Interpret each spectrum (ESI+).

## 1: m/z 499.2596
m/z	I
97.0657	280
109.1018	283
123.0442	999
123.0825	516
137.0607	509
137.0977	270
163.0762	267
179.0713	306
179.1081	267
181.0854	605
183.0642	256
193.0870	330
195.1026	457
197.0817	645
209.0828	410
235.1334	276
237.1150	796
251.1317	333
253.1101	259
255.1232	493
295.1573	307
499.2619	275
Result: Low-mass fragments fit 137.0977 C9H13O+, 109.1018 C8H13+. Elutes at 575 s.

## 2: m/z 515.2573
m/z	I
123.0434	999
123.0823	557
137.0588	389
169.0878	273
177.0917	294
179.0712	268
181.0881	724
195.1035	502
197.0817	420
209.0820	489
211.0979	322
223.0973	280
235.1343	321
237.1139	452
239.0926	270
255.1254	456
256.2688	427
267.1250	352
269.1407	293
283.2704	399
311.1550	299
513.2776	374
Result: Not annotated. Elutes at 554 s.

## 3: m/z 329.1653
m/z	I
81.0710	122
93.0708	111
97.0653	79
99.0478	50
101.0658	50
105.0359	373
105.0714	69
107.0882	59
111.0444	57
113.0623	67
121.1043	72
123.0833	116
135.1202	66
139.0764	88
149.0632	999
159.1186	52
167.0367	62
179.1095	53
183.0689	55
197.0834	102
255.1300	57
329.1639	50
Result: Low-mass fragments fit 93.0708 C7H9+, 81.0710 C6H9+. Candidate ion formulas, none certain: C19H22FN2O2+ (score 0.44, explains 92%). Elutes at 365 s.

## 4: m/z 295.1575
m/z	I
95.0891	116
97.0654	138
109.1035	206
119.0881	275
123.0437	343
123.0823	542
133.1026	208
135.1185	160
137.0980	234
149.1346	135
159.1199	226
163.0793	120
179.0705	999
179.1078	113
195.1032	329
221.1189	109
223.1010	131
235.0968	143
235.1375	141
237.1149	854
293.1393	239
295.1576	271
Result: Precursor loses C2H4O2 to 235.1375, C6H10O5 to 133.1026. Low-mass fragments fit 135.1185 C10H15+. Elutes at 530 s.

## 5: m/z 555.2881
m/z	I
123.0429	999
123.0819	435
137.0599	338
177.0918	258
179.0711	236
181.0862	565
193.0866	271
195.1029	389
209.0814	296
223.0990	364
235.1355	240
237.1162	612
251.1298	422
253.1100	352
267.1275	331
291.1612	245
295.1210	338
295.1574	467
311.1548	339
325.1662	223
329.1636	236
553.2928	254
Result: Unknown. Elutes at 554 s.

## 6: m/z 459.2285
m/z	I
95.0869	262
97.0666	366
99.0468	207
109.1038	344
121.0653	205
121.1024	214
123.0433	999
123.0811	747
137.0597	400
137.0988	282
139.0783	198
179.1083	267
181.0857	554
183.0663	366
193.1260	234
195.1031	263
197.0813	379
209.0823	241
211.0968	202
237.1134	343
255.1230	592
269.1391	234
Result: Low-mass fragments fit 121.1024 C9H13+, 95.0869 C7H11+. Elutes at 570 s.

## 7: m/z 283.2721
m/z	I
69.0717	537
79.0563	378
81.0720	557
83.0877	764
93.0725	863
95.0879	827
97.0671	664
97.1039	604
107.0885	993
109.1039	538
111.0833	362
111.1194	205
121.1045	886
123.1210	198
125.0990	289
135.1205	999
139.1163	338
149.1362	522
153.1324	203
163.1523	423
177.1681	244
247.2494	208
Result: Precursor loses 2 H2O to 247.2494. Elutes at 417 s.

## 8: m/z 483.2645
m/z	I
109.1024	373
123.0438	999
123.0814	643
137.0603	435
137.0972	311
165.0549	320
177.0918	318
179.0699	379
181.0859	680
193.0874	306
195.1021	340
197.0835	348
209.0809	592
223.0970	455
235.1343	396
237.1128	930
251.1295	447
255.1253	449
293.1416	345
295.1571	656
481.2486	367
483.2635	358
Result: Low-mass fragments fit 109.1024 C8H13+. Elutes at 567 s.

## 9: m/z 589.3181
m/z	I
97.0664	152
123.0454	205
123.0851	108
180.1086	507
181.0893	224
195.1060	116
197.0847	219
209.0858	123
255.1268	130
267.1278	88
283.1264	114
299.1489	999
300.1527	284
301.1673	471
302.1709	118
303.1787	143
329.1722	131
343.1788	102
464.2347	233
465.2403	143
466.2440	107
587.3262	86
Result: Low-mass fragments fit 97.0664 C6H9O+. Elutes at 389 s.

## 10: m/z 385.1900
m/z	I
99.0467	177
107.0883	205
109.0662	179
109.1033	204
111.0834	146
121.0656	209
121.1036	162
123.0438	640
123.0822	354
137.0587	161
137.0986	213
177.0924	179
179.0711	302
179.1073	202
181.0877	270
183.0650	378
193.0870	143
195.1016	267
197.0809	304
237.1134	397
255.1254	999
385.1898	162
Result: Low-mass fragments fit 109.0662 C7H9O+. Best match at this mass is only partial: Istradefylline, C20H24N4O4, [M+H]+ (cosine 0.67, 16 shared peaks). Elutes at 564 s.

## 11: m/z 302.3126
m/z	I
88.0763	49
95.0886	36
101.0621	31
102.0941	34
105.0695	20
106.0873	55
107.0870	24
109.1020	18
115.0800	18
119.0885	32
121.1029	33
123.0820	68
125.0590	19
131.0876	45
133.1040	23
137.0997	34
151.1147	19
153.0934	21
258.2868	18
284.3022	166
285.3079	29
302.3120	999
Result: Precursor loses H2O to 284.3022. Low-mass fragments fit 88.0763 C4H10NO+. Elutes at 355 s.

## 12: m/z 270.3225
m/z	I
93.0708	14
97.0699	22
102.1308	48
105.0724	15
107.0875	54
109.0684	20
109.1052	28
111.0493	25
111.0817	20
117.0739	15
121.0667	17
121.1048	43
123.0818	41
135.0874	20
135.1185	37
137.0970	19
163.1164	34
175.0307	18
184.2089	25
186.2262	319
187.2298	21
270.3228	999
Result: No confident match or formula. Elutes at 368 s.

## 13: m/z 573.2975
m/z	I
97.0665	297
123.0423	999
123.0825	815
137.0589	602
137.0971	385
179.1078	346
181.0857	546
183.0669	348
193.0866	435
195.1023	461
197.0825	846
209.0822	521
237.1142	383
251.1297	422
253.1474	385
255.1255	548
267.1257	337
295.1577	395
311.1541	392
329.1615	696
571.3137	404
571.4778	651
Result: Low-mass fragments fit 97.0665 C6H9O+. Elutes at 564 s.

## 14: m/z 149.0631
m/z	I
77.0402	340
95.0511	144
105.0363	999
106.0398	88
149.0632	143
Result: Candidate ion formulas, none certain: C6H13O2S+ (score 0.53, explains 67%). The first would be C6H12O2S as [M+H]+. Assuming C6H13O2S+: assigned ions: 105.0363 C4H9OS+, 77.0402 C6H5+. Elutes at 358 s.

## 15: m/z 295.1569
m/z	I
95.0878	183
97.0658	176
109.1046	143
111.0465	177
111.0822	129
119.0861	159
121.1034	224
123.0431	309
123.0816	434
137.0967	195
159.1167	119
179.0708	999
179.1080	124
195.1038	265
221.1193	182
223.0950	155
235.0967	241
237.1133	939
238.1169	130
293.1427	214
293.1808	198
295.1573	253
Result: Low-mass fragments fit 119.0861 C9H11+. Candidate ion formulas, none certain: C16H23O5+ (score 0.12, explains 61%). Elutes at 563 s.

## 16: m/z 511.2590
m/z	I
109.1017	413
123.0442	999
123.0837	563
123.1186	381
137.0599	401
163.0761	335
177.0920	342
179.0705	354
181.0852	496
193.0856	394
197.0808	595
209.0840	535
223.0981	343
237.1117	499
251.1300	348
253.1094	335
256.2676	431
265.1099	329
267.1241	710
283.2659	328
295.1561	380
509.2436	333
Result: Low-mass fragments fit 109.1017 C8H13+. Elutes at 574 s.

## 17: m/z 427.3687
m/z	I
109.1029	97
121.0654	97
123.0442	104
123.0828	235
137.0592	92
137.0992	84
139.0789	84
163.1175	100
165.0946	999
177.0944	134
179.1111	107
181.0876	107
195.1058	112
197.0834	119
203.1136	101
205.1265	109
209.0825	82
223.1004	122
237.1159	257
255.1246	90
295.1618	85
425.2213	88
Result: Unassigned. Elutes at 484 s.

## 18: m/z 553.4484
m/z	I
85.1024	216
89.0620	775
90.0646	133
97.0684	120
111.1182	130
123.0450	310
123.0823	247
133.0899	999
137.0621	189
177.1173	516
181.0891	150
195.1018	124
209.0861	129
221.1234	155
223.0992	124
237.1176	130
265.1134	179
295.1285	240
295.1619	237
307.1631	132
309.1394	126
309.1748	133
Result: Low-mass fragments fit 111.1182 C8H15+, 85.1024 C6H13+. Elutes at 428 s.

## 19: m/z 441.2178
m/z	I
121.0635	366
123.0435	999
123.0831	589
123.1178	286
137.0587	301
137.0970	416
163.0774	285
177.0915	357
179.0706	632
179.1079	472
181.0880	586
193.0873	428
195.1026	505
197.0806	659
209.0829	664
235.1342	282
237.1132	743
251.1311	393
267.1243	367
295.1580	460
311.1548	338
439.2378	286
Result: Precursor loses C6H10O4 to 295.1580. Low-mass fragments fit 123.1178 C9H15+. Elutes at 570 s.

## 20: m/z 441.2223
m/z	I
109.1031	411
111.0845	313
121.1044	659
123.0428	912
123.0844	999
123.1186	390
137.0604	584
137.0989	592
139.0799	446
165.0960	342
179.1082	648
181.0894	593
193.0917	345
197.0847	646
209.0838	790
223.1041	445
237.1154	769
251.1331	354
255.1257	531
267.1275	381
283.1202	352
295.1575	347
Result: No confident match or formula. Elutes at 443 s.

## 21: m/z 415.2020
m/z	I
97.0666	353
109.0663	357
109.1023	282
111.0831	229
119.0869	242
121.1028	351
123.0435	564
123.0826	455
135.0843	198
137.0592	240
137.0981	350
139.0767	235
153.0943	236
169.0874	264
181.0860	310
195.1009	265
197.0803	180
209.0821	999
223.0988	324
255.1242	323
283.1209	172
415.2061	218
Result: Low-mass fragments fit 121.1028 C9H13+, 109.1023 C8H13+, 109.0663 C7H9O+. Elutes at 578 s.

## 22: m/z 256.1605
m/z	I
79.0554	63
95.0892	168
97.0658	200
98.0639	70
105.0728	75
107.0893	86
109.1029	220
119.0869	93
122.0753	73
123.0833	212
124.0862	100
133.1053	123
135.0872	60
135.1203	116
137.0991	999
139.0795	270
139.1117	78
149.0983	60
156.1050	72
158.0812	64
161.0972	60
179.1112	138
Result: Low-mass fragments fit 79.0554 C6H7+. Elutes at 510 s.

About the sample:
Source: Homo sapiens
MS platform: maXis
Material: feces (swab extract)
Method: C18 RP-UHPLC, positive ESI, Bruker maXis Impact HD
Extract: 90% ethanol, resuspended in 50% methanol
Dataset: feeding study
